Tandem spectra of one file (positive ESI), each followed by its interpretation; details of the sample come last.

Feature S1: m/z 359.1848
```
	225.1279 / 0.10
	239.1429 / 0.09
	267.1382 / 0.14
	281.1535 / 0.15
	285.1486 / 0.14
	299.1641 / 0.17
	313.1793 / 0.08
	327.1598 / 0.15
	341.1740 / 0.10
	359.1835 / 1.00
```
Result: Precursor loses H2O to 341.1740, CH4O to 327.1598, CH2O2 to 313.1793, C2H4O2 to 299.1641. Candidate ion formulas, none certain: C21H27O5+, score 0.89. If C21H27O5+: fragments: 341.1740 C21H25O4+, 327.1598 C20H23O4+, 313.1793 C20H25O3+, 299.1641 C19H23O3+, 285.1486 C18H21O3+, 281.1535 C19H21O2+, 267.1382 C18H19O2+, 239.1429 C17H19O+, 225.1279 C16H17O+. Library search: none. tR 10.0 min.

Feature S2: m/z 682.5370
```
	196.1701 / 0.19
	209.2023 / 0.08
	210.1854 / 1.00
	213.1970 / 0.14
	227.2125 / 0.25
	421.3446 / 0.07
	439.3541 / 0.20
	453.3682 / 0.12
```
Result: Candidate ion formulas, none certain: C38H72N3O7+, score 0.32. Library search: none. tR 10.0 min.

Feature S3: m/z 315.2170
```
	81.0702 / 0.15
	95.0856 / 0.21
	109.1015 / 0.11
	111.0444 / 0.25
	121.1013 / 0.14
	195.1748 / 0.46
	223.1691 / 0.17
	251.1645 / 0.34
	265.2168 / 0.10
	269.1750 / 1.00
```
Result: Likely formula C17H30O5 ([M+H]+, ion C17H31O5+). (p = 0.85). tR 10.3 min.
Fragment ions: 81.0702 C6H9+; 95.0856 C7H11+; 109.1015 C8H13+; 111.0444 C6H7O2+; 121.1013 C9H13+; 195.1748 C13H23O+; 223.1691 C14H23O2+; 251.1645 C15H23O3+; 269.1750 C15H25O4+

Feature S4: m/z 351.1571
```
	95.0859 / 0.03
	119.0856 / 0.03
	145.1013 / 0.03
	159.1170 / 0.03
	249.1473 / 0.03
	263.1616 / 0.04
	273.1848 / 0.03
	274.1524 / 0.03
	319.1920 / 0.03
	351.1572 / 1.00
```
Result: Best ion formula, uncertain: C20H24NaO4+. tR 10.4 min.

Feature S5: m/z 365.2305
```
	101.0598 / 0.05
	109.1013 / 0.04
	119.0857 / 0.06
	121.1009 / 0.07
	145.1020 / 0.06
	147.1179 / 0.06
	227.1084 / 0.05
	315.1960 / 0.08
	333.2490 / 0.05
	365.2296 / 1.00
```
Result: Likely formula C19H34O5 ([M+Na]+, ion C19H34NaO5+). This ion alone may not settle the call. (p = 0.84). tR 10.6 min.
Fragment ions: 101.0598 C5H9O2+; 109.1013 C8H13+; 119.0857 C9H11+; 121.1009 C9H13+; 145.1020 C11H13+; 147.1179 C11H15+; 365.2296 C19H34NaO5+ precursor

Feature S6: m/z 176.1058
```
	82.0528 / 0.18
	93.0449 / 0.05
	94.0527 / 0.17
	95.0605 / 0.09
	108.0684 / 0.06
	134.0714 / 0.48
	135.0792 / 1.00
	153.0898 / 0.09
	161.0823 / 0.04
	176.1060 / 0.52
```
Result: By mass alone: 134.0714 C7H8N3+. Formula: undetermined. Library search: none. tR 11.1 min.

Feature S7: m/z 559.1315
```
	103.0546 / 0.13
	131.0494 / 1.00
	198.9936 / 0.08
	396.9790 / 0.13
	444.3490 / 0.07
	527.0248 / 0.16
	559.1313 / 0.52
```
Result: Best ion formula, uncertain: C30H25Cl2N4O3+. (p = 0.54). tR 11.2 min.
Fragment ions: 103.0546 C8H7+; 131.0494 C9H7O+; 559.1313 C30H25Cl2N4O3+ precursor
Chance of each structure for C30H24Cl2N4O3 [M+H]+: 16% CC(c1ccc(C(=O)NCCC(=O)O)cc1)n1nc(-c2cc(Cl)cc(Cl)c2)cc1-c1cnc2ccccc2c1; 84% not listed

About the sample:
Source given for the study: environmental samples
Instrument: Q Exactive
Extract: solid phase extraction (PPL), methanol
Setting: Station M
Material: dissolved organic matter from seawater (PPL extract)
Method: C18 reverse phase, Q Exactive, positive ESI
Project: Lab ETNP 2017 and 2018
Accession: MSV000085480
